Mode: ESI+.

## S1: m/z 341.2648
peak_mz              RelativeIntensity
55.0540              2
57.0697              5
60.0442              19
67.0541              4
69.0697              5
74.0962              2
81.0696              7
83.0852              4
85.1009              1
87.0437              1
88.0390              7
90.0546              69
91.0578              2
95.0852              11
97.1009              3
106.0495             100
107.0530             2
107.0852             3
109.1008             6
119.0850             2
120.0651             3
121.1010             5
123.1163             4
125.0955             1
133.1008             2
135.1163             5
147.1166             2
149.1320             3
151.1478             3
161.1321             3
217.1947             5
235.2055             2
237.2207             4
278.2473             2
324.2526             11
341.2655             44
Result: The ion is C18H38NaO4+. Another ion of the same compound would help confirm this. Some main peaks are unassigned, so the spectrum may be mixed. It comes off at 29.9 min.

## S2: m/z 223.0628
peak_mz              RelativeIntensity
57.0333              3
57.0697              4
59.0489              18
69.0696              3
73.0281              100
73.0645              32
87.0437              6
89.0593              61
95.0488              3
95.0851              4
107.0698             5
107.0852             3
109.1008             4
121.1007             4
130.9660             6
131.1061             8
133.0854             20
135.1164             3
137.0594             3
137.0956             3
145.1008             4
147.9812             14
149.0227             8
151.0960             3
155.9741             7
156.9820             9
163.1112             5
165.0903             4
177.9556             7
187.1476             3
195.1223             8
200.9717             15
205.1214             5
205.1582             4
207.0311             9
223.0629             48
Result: Low-mass fragments fit 89.0593 C4H9O2+, 73.0645 C4H9O+, 73.0281 C3H5O2+. No confident formula. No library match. It comes off at 29.9 min.

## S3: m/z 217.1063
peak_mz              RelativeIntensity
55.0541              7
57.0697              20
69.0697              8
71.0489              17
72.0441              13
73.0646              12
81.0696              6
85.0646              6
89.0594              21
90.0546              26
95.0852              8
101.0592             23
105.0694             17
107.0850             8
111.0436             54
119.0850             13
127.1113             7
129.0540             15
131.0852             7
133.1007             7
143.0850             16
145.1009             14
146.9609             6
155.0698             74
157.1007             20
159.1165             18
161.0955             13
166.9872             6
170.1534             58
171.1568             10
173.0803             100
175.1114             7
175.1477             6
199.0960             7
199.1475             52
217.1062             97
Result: Neutral losses: C6H10O4 to 71.0489. Best ion formula, uncertain: C10H17O5+. Estimated probability 0.75. It comes off at 30.0 min.
Chance of each structure for C10H16O5 [M+H]+: Lactone G (AA-DEG), O=C1CCCCC(=O)OCCOCCO1 (10%); not listed (90%)

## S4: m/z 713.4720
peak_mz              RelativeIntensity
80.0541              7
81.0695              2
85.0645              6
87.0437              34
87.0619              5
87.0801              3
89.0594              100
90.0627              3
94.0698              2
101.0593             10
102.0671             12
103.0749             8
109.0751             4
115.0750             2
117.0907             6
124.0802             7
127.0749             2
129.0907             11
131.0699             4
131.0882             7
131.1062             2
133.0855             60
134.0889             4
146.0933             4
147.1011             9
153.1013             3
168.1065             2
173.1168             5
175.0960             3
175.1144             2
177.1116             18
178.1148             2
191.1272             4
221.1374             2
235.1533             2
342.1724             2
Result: Low-mass fragments fit 129.0907 C7H13O2+, 89.0594 C4H9O2+, 87.0437 C4H7O2+. No confident formula. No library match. It comes off at 29.9 min.

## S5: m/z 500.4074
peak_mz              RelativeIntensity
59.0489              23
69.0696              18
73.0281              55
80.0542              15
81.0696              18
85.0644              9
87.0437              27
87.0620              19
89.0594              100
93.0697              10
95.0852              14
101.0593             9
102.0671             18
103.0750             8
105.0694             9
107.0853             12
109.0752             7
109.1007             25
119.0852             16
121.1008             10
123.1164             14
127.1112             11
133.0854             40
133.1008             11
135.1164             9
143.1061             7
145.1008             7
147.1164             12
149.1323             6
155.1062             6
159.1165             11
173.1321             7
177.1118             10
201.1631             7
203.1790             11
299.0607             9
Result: Likely formula C32H50O3 ([M+NH4]+, ion C32H54NO3+). Estimated probability 0.87. It comes off at 29.9 min.

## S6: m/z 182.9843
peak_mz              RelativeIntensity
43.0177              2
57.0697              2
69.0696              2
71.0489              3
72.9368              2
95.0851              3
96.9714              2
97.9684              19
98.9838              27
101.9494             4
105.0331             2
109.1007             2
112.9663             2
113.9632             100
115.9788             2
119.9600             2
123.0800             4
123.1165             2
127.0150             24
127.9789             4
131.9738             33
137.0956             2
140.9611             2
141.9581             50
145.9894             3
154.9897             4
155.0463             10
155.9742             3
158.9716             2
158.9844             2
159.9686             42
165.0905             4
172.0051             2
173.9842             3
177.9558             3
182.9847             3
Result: Probably not a sample metabolite as such: iron adduct ion, FeC5H7N2O2+. Estimated probability 0.93. It comes off at 29.8 min.

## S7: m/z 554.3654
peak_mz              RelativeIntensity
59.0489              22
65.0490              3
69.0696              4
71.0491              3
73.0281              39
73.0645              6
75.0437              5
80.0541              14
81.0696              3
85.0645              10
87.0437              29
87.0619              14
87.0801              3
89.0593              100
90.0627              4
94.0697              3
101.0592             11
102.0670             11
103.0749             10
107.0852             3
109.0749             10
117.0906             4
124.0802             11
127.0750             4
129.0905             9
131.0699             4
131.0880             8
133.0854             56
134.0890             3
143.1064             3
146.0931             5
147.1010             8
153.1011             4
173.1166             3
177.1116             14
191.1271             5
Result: Best ion formula, uncertain: C30H52NO8+. Estimated probability 0.53. It comes off at 29.9 min.

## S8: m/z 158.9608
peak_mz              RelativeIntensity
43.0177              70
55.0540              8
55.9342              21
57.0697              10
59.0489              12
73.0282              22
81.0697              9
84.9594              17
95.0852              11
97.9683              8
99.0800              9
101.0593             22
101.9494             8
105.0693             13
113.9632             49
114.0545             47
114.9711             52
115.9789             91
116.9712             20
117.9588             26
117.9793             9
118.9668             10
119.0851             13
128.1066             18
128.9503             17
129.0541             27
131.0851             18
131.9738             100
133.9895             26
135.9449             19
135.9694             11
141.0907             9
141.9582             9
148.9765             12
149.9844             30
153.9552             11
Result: Probably not a sample metabolite as such: iron adduct ion, FeC3H5NO3+. Estimated probability 0.97. It comes off at 30.0 min.

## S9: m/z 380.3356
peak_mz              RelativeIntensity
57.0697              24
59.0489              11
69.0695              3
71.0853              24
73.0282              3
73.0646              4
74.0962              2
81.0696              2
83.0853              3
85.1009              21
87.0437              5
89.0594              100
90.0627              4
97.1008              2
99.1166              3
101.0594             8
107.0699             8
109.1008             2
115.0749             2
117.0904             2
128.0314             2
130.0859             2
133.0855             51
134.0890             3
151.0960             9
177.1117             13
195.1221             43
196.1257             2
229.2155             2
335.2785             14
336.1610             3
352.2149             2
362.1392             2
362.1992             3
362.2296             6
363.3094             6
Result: Neutral losses: C2H7N to 335.2785. Likely 3,6,9,12-Tetraoxatetracosan-1-ol, CCCCCCCCCCCCOCCOCCOCCOCCO or a close isomer (C20H42O5, [M+NH4]+). Estimated probability 0.78. It comes off at 29.9 min.
Chance of each structure for C20H42O5 [M+NH4]+: 3,6,9,12-Tetraoxatetracosan-1-ol, CCCCCCCCCCCCOCCOCCOCCOCCO (78%); 2-[2-[2-[2-(5-methylundecoxy)ethoxy]ethoxy]ethoxy]ethanol, CCCCCCC(C)CCCCOCCOCCOCCOCCO (5%); not listed (17%)

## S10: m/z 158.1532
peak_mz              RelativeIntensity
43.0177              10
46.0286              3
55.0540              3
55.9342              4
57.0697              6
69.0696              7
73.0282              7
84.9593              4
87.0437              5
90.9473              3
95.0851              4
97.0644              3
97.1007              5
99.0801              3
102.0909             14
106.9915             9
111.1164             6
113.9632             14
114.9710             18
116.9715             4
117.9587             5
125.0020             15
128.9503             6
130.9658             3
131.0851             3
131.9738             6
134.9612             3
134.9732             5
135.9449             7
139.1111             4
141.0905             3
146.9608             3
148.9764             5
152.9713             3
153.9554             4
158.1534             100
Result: Neutral losses: C4H8 to 102.0909, C3H9N to 99.0801. Likely formula C9H19NO ([M+H]+, ion C9H20NO+). It comes off at 29.8 min.

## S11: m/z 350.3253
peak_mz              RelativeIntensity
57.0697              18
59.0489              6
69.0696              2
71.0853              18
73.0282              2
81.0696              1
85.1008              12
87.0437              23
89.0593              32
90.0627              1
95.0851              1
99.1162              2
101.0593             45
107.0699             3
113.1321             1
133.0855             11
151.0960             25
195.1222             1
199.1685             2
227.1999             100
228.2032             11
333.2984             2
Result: Likely formula C19H40O4 ([M+NH4]+, ion C19H44NO4+). Class: Organooxygen compounds. Estimated probability 0.88. It comes off at 30.0 min.
Chance of each structure for C19H40O4 [M+NH4]+: 2-[2-(2-tridecoxyethoxy)ethoxy]ethanol, CCCCCCCCCCCCCOCCOCCOCCO (45%); 2-[2-[2-(11-methyldodecoxy)ethoxy]ethoxy]ethanol, CC(C)CCCCCCCCCCOCCOCCOCCO (5%); not listed (50%)

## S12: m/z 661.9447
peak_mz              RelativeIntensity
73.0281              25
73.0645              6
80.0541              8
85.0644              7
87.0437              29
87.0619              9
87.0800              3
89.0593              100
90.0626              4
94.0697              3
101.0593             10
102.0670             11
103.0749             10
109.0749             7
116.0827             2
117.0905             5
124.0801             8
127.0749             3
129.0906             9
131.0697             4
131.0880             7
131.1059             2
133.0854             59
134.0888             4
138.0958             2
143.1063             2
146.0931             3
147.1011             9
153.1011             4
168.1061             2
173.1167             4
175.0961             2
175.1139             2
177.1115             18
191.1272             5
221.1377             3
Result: Low-mass fragments fit 89.0593 C4H9O2+, 87.0437 C4H7O2+, 73.0281 C3H5O2+. No confident formula. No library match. It comes off at 29.9 min.

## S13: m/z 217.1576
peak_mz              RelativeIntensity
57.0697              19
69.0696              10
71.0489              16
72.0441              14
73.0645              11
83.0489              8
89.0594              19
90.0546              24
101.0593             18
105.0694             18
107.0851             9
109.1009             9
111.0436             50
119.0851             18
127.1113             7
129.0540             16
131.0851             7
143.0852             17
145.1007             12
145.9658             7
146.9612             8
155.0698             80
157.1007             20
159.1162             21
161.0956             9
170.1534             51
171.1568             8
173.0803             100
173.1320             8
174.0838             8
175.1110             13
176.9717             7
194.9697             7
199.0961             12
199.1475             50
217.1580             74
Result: Neutral losses: H2O to 199.1475, C3H6 to 175.1110. Best ion formula, uncertain: C15H21O+. It comes off at 29.8 min.

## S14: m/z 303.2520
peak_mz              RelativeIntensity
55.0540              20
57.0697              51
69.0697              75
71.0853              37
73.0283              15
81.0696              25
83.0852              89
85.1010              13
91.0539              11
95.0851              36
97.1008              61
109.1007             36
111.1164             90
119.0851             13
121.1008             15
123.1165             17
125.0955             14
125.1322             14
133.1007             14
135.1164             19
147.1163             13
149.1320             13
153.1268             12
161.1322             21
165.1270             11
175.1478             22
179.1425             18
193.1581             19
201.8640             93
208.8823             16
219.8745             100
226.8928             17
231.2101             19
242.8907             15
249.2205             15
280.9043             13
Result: Neutral losses: 3 H2O to 249.2205. Likely formula C17H34O4 ([M+H]+, ion C17H35O4+). Estimated probability 0.90. It comes off at 29.9 min.

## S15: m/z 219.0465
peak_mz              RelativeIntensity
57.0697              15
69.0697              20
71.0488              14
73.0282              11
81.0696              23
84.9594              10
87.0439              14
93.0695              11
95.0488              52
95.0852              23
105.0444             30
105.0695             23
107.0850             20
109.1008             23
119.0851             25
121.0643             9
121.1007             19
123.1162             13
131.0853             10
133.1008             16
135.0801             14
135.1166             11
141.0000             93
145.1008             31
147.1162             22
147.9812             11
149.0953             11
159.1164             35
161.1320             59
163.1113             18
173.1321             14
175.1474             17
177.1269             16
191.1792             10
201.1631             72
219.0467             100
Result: Neutral losses: C6H6 to 141.0000. Best structure, with high confidence: Diphenylsulfone, O=S(=O)(c1ccccc1)c1ccccc1 (C12H10O2S, [M+H]+). It comes off at 29.9 min.

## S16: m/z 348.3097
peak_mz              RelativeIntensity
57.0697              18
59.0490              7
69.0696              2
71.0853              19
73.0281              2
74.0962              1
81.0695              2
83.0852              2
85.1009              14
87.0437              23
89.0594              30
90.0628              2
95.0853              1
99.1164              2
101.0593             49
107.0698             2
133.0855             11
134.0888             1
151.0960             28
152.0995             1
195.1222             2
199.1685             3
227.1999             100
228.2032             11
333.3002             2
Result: Best ion formula, uncertain: C19H42NO4+. Estimated probability 0.81. It comes off at 29.9 min.
Chance of each structure for C19H38O4 [M+NH4]+: 2-(2-hydroxyethoxy)ethyl pentadecanoate, CCCCCCCCCCCCCCC(=O)OCCOCCO (7%); 2-(2-tridecoxyethoxy)ethyl acetate, CCCCCCCCCCCCCOCCOCCOC(C)=O (3%); not listed (90%)

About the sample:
Sample origin: Archangium primigenium
Acquired on: Orbitrap Fusion
Sample: method: Orbitrap Fusion
Title: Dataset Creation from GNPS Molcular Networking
